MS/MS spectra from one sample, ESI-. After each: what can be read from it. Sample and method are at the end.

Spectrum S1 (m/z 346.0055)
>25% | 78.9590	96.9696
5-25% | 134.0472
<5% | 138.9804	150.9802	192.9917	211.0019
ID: Reads as inorganic or metal-containing ion. Estimated probability 0.80. The spectrum may be mixed. Observed at 527 s. Collision energy 40.

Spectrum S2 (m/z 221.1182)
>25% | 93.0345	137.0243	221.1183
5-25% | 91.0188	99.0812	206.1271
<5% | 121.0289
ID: Tentatively Hexyl salicylate, CCCCCCOC(=O)c1ccccc1O or a related isomer (C13H18O3, [M-H]-). Estimated probability 0.51. Observed at 519 s. Collision energy 40.
Assigned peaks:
- 93.0345: C6H5O- loss of C7H12O2
- 99.0812: C6H11O- loss of C7H6O2
- 137.0243: C7H5O3- loss of C6H12
- 221.1183: C13H17O3- precursor
Structure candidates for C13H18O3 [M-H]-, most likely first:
- Hexyl salicylate, CCCCCCOC(=O)c1ccccc1O: 39%
- not listed: 61%

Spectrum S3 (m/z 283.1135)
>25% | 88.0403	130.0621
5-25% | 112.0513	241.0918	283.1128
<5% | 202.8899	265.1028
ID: Low-mass fragments fit 112.0513 C4H6N3O-, 88.0403 C3H6NO2-. The spectrum may be mixed. Observed at 524 s. Collision energy 40.

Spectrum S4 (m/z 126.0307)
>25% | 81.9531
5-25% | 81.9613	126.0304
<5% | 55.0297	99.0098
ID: Tentative composition C4H4N3O2-. The spectrum may be mixed. Observed at 528 s. Collision energy 40.

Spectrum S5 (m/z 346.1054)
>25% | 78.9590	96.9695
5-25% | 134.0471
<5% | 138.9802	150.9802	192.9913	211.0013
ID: Ranked ion formulas (unconfirmed): C14H21NO7P- (score 0.78, explains 80%). The first would be C14H22NO7P as [M-H]-. If C14H21NO7P-: peaks explained: 96.9695 H2O4P-, 78.9590 O3P-. The spectrum may be mixed. Observed at 524 s. Collision energy 40.

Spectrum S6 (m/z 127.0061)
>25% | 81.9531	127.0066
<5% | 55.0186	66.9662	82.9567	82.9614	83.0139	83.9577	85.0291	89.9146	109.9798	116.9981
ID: Reads as inorganic or metal-containing ion. Estimated probability 0.80. The spectrum may be mixed. Observed at 510 s. Collision energy 40.

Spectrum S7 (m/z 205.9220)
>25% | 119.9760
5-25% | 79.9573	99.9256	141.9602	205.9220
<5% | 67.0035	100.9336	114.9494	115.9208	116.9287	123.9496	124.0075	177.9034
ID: Reads as inorganic or metal-containing ion. Estimated probability 0.65. Observed at 509 s. Collision energy 40.

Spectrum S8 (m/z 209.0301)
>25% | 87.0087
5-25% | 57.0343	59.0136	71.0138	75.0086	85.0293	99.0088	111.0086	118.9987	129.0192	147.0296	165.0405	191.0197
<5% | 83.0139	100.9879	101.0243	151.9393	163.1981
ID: [M-H]- of C6H10O8; best candidate, uncertain: Mucic acid, O=C(O)C(O)C(O)C(O)C(O)C(=O)O. Estimated probability 0.59. Observed at 524 s. Collision energy 40.
Assigned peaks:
- 57.0343: C3H5O- loss of C3H4O7
- 59.0136: C2H3O2- loss of C4H6O6
- 71.0138: C3H3O2- loss of C3H6O6
- 75.0086: C2H3O3- loss of C4H6O5
- 83.0139: C4H3O2- loss of C2H6O6
- 85.0293: C4H5O2- loss of C2H4O6
- 87.0087: C3H3O3- loss of C3H6O5
- 99.0088: C4H3O3- loss of C2H6O5
- 100.9879: C3HO4- loss of C3H8O4
- 101.0243: C4H5O3- loss of C2H4O5
- 111.0086: C5H3O3- loss of CH6O5
- 118.9987: C3H3O5- loss of C3H6O3
- 129.0192: C5H5O4- loss of CH4O4
- 147.0296: C5H7O5- loss of CH2O3
- 165.0405: C5H9O6- loss of CO2
- 191.0197: C6H7O7- loss of H2O
Structure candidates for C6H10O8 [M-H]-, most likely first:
- Mucic acid, O=C(O)C(O)C(O)C(O)C(O)C(=O)O: 59%
- 2-hydroxy-2-(1,2,3-trihydroxypropyl)propanedioic acid, O=C(O)C(O)(C(=O)O)C(O)C(O)CO: 5%
- not listed: 36%

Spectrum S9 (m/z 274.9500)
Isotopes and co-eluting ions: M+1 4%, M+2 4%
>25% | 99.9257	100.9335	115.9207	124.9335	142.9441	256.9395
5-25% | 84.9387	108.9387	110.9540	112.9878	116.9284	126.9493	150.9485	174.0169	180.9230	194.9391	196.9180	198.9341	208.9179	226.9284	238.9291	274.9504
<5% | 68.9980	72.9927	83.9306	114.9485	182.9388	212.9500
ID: Reads as inorganic or metal-containing ion. Estimated probability 0.80. Observed at 512 s. Collision energy 40.

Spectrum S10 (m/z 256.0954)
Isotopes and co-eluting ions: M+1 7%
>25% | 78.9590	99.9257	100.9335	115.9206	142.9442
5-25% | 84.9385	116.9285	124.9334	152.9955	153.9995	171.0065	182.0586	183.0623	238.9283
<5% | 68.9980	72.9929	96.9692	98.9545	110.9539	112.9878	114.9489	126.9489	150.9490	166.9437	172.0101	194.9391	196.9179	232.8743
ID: Ion formula C8H19NO6P-; adduct and structure open. Much of the strong signal is not assigned to this ion. Observed at 513 s. Collision energy 40.

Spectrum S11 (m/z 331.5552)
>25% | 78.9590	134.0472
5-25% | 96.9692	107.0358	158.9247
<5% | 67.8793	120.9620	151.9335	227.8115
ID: Low-mass fragments fit 107.0358 C4H3N4-. Observed at 528 s. Collision energy 40.

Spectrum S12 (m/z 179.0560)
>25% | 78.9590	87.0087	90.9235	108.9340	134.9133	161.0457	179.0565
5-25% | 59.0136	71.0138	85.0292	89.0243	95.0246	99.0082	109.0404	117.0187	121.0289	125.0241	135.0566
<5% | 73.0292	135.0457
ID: Ion formula C6H11O6-; adduct and structure open. Much of the strong signal is not assigned to this ion. Observed at 530 s. Collision energy 40.

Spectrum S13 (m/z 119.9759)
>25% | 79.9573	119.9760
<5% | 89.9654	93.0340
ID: C2H2NO3S-; most likely C2H3NO3S as [M-H]-. No structure assigned. Estimated probability 0.89. Observed at 527 s. Collision energy 40.

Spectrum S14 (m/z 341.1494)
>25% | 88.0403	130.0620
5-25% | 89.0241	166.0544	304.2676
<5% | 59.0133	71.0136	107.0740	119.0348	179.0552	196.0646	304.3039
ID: Low-mass fragments fit 89.0241 C3H5O3-, 88.0403 C3H6NO2-. Observed at 525 s. Collision energy 40.

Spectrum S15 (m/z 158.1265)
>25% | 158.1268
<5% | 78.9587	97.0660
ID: Tentative composition C9H17O2-. What was isolated is the M+1 isotope of that ion. Estimated probability 0.59. Observed at 507 s. Collision energy 40.

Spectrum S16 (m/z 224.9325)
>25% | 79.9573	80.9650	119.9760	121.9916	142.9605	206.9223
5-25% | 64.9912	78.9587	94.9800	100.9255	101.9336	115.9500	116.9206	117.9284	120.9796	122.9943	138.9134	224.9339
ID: Reads as inorganic or metal-containing ion. Estimated probability 0.65. Observed at 517 s. Collision energy 40.

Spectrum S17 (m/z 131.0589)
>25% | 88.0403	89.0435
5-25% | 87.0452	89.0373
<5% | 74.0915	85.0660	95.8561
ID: Low-mass fragments fit 88.0403 C3H6NO2-, 87.0452 C4H7O2-. The spectrum may be mixed. Observed at 521 s. Collision energy 40.

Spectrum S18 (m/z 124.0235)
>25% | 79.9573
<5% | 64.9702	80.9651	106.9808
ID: Reads as inorganic or metal-containing ion. Estimated probability 0.80. The spectrum may be mixed. Observed at 513 s. Collision energy 40.

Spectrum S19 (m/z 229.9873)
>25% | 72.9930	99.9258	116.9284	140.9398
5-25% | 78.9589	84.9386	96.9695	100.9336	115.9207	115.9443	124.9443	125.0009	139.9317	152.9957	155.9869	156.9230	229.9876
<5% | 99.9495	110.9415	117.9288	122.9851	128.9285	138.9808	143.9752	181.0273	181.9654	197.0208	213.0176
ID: Reads as inorganic or metal-containing ion. Estimated probability 0.80. Observed at 521 s. Collision energy 40.

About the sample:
Instrument: Thermo Q Exactive HF-X Orbitrap
Sample: run type: pooled QC; method: data-dependent MS/MS, negative mode; material: Brain; chromatography: HILIC; SeQuant ZIC- pHILIC (150 x 2.1mm,5um)
Project: Balancing brain metabolic states during sickness and recovery sleep
